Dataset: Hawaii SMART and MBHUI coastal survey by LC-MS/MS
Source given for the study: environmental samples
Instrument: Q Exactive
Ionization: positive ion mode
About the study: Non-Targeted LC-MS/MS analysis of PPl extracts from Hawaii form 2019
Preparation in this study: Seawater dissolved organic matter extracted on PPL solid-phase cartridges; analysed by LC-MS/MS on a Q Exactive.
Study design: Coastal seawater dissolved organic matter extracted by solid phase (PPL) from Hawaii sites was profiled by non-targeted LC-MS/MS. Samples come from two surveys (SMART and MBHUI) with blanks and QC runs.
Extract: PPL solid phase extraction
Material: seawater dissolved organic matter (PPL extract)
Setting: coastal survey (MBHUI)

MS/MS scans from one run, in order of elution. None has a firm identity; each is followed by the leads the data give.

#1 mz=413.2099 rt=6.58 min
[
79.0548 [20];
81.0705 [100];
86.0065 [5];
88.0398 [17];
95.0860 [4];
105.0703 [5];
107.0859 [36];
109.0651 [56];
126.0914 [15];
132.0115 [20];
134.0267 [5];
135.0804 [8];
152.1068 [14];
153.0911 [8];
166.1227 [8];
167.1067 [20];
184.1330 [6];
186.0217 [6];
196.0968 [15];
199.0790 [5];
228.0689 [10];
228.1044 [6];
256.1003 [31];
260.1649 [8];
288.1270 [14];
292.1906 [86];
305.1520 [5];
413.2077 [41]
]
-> Candidate ion formulas, none certain: C20H33N2O5S+ (93% of fragment height). If right, neutral C20H32N2O5S, [M+H]+. Under C20H33N2O5S+: assigned ions: 292.1906 C17H26NO3+, 288.1270 C13H22NO4S+, 260.1649 C16H22NO2+, 256.1003 C12H18NO3S+, 228.0689 C10H14NO3S+, 199.0790 C10H15O2S+, 196.0968 C10H14NO3+, 184.1330 C10H18NO2+, 167.1067 C10H15O2+, 166.1227 C10H16NO+, 153.0911 C9H13O2+, 152.1068 C9H14NO+, 135.0804 C9H11O+, 134.0267 C4H8NO2S+, 132.0115 C4H6NO2S+, 126.0914 C7H12NO+, 109.0651 C7H9O+, 107.0859 C8H11+, 105.0703 C8H9+, 95.0860 C7H11+, 88.0398 C3H6NO2+, 86.0065 C3H4NS+, 81.0705 C6H9+, 79.0548 C6H7+.

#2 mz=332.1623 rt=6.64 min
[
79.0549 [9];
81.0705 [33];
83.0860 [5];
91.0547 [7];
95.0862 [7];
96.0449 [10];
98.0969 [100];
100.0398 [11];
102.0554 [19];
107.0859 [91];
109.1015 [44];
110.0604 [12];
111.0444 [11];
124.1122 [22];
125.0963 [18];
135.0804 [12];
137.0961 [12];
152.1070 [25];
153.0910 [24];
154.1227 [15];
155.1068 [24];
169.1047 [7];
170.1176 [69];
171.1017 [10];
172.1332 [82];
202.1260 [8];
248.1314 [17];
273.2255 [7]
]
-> Candidate ion formulas, none certain: C15H27NO5P+ (96% of fragment height). Fragments with one fitting formula: 171.1017 C9H15O3+, 155.1068 C9H15O2+, 154.1227 C9H16NO+, 152.1070 C9H14NO+, 137.0961 C9H13O+, 135.0804 C9H11O+, 125.0963 C8H13O+, 124.1122 C8H14N+, 111.0444 C6H7O2+, 110.0604 C6H8NO+, 109.1015 C8H13+, 107.0859 C8H11+, 102.0554 C4H8NO2+, 100.0398 C4H6NO2+, 98.0969 C6H12N+, 96.0449 C5H6NO+, 95.0862 C7H11+, 91.0547 C7H7+, 83.0860 C6H11+, 81.0705 C6H9+, 79.0549 C6H7+.

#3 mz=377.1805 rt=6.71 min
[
83.0497 [100] C5H7O+;
87.0446 [85] C4H7O2+;
101.0602 [69] C5H9O2+;
105.0552 [16] C4H9O3+;
107.0857 [11] C8H11+;
109.0653 [11] C7H9O+;
119.0857 [12] C9H11+;
130.0864 [12];
135.0809 [10] C9H11O+;
145.1013 [12] C11H13+;
155.0706 [25] C8H11O3+;
157.1013 [14] C12H13+;
159.1170 [11] C12H15+;
169.0862 [14] C9H13O3+;
171.1169 [12] C13H15+;
173.0809 [13] C8H13O4+;
183.1169 [15] C14H15+;
197.1330 [18] C15H17+;
201.1273 [13] C14H17O+;
211.1487 [12] C16H19+;
215.1428 [20] C15H19O+;
239.1792 [11];
257.1894 [16];
281.1902 [16];
299.2009 [19];
313.1801 [11];
359.1445 [16];
359.1871 [13]
]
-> C17H29O9+; most likely C17H28O9 as [M+H]+. No structure assigned.

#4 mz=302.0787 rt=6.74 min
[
79.0550 [4] C6H7+;
81.0707 [4] C6H9+;
85.0291 [17] C4H5O2+;
95.0861 [5] C7H11+;
99.0443 [4] C5H7O2+;
101.0239 [5] C4H5O3+;
109.0651 [11] C7H9O+;
109.1016 [5] C8H13+;
114.0552 [16] C5H8NO2+;
125.0598 [8] C7H9O2+;
139.0757 [5] C8H11O2+;
143.0257 [12] C7H8ClO+;
151.0338 [5];
159.0208 [13] C7H8ClO2+;
166.0863 [10] C9H12NO2+;
171.0208 [100] C8H8ClO2+;
202.0630 [53] C9H13ClNO2+;
249.1489 [6];
267.1598 [9];
284.0691 [8] C13H15ClNO4+ loss of H2O;
302.0793 [45] C13H17ClNO5+ (precursor)
]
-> Best ion formula, uncertain: C13H17ClNO5+.

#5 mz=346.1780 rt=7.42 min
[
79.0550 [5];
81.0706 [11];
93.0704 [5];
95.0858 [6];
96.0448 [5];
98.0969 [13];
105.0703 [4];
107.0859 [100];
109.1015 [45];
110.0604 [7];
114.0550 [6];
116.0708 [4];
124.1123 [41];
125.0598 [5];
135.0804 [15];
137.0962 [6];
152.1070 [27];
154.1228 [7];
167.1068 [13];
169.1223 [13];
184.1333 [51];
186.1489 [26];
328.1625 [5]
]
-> Fragments with one fitting formula: 154.1228 C9H16NO+, 152.1070 C9H14NO+, 137.0962 C9H13O+, 135.0804 C9H11O+, 124.1123 C8H14N+, 114.0550 C5H8NO2+, 110.0604 C6H8NO+, 109.1015 C8H13+, 107.0859 C8H11+, 98.0969 C6H12N+, 96.0448 C5H6NO+, 95.0858 C7H11+, 81.0706 C6H9+, 79.0550 C6H7+.

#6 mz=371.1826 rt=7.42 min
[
81.0705 [5] C6H9+;
93.0702 [5] C7H9+;
95.0860 [6] C7H11+;
99.0445 [3] C5H7O2+;
100.0760 [4];
107.0858 [4] C8H11+;
109.0652 [3] C7H9O+;
109.1018 [4] C8H13+;
111.0807 [4] C7H11O+;
119.0861 [3] C9H11+;
121.0653 [3] C8H9O+;
121.1015 [5] C9H13+;
125.0963 [4] C8H13O+;
133.1014 [4] C10H13+;
135.0805 [6] C9H11O+;
143.0847 [4];
144.0657 [11];
145.1011 [5] C11H13+;
147.0805 [7] C10H11O+;
147.1172 [7] C11H15+;
148.1200 [4];
154.1226 [7];
159.1169 [4] C12H15+;
171.1165 [3] C13H15+;
183.1167 [3] C14H15+;
325.1793 [5] C19H26NaO3+ loss of CH2O2;
353.1733 [12] C20H26NaO4+ loss of H2O;
371.1838 [100] C20H28NaO5+ (precursor)
]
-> Best ion formula, uncertain: C20H28NaO5+.

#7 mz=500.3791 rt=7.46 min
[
99.0809 [6] C6H11O+;
101.0966 [6] C6H13O+;
115.0758 [15] C6H11O2+;
117.0913 [100] C6H13O2+;
135.0805 [12] C9H11O+;
175.1330 [48] C9H19O3+;
202.0635 [5];
203.0671 [5];
233.1749 [17] C12H25O4+;
291.2176 [5];
483.3549 [7] C24H51O9+ loss of NH3
]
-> [M+NH4]+ of C24H50O9, probably PPG (8), CC(O)COC(C)COC(C)COC(C)COC(C)COC(C)COC(C)COC(C)CO.
Structure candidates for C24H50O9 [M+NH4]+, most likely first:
0.75 PPG (8), CC(O)COC(C)COC(C)COC(C)COC(C)COC(C)COC(C)COC(C)CO
0.05 OCCCOCCCOCCCOCCCOCCCOCCCOCCCOCCCO
0.04 CC(O)COC(C)COC(C)COC(C)COCC(C)OCC(C)OCC(C)OCC(C)O
0.16 other

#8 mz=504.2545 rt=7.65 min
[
84.0814 [21] C5H10N+;
130.0864 [100] C6H12NO2+;
342.2011 [31] C20H28N3S+;
504.2544 [4] C26H38N3O5S+ (precursor)
]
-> Best ion formula, uncertain: C26H38N3O5S+.

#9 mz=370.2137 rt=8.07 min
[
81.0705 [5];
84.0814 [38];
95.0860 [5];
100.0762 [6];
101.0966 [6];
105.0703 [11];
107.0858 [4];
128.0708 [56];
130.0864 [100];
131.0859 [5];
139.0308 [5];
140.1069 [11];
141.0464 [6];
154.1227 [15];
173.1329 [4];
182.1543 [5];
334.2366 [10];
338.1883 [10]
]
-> Candidate ion formulas, none certain: C19H33NO4P+ (95% of fragment height). Precursor loses CH4O to 338.1883. Fragments with one fitting formula: 154.1227 C9H16NO+, 130.0864 C6H12NO2+, 128.0708 C6H10NO2+, 105.0703 C8H9+, 101.0966 C6H13O+, 100.0762 C5H10NO+, 95.0860 C7H11+, 84.0814 C5H10N+. Often a marker: 84.0814 (lysine or pipecolate immonium); isomers are possible.

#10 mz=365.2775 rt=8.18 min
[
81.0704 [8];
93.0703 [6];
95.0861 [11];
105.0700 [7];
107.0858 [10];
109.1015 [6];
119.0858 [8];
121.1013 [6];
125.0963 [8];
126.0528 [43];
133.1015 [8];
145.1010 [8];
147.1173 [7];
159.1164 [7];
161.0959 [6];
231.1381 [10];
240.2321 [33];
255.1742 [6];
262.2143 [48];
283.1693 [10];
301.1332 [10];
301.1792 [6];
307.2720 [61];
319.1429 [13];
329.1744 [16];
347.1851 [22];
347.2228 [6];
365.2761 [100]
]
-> Fragments with one fitting formula: 147.1173 C11H15+, 133.1015 C10H13+, 125.0963 C8H13O+, 121.1013 C9H13+, 119.0858 C9H11+, 109.1015 C8H13+, 107.0858 C8H11+, 105.0700 C8H9+, 95.0861 C7H11+, 93.0703 C7H9+, 81.0704 C6H9+.

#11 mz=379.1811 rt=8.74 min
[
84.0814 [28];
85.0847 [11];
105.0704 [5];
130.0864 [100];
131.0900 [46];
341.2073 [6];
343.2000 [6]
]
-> Fragments with one fitting formula: 130.0864 C6H12NO2+, 105.0704 C8H9+, 84.0814 C5H10N+. Often a marker: 84.0814 (lysine or pipecolate immonium); isomers are possible.

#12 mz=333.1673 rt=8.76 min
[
81.0705 [4] C6H9+;
91.0547 [5] C7H7+;
93.0704 [5] C7H9+;
95.0861 [6] C7H11+;
105.0703 [3] C8H9+;
107.0860 [6] C8H11+;
109.1015 [4] C8H13+;
119.0858 [6] C9H11+;
121.1014 [5] C9H13+;
123.0806 [4] C8H11O+;
133.1012 [5] C10H13+;
135.0804 [4] C9H11O+;
137.0962 [3] C9H13O+;
143.0858 [3] C11H11+;
145.1013 [4] C11H13+;
147.1170 [3] C11H15+;
157.1014 [3] C12H13+;
159.1167 [4] C12H15+;
161.0967 [3] C11H13O+;
171.1172 [3] C13H15+;
221.0561 [4];
269.1910 [4];
273.1844 [3];
277.1039 [4];
287.2010 [4];
297.1850 [6];
315.1960 [10];
333.1679 [100] C17H26NaO5+ (precursor)
]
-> Best ion formula, uncertain: C17H26NaO5+.

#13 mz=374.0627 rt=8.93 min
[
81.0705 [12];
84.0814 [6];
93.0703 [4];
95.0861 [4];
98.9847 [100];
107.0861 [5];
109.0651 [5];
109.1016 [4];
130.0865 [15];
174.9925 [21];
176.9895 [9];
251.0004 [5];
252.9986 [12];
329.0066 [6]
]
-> Candidate ion formulas, none certain: C14H17NO9P+ (85% of fragment height). If right, neutral C14H16NO9P, [M+H]+. Under C14H17NO9P+: fragment formulas: 329.0066 C12H10O9P+, 130.0865 C6H12NO2+, 109.1016 C8H13+, 109.0651 C7H9O+, 107.0861 C8H11+, 98.9847 H4O4P+, 95.0861 C7H11+, 93.0703 C7H9+, 84.0814 C5H10N+, 81.0705 C6H9+.

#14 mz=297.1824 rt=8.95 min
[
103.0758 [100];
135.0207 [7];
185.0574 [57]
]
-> Candidate ion formulas, none certain: C13H30O5P+ (100% of fragment height). Fragments with one fitting formula: 103.0758 C5H11O2+.

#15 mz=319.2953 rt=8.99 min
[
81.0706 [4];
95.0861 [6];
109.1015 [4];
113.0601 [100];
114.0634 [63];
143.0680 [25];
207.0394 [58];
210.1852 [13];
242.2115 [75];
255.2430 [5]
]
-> Fragments with one fitting formula: 113.0601 C6H9O2+, 95.0861 C7H11+.
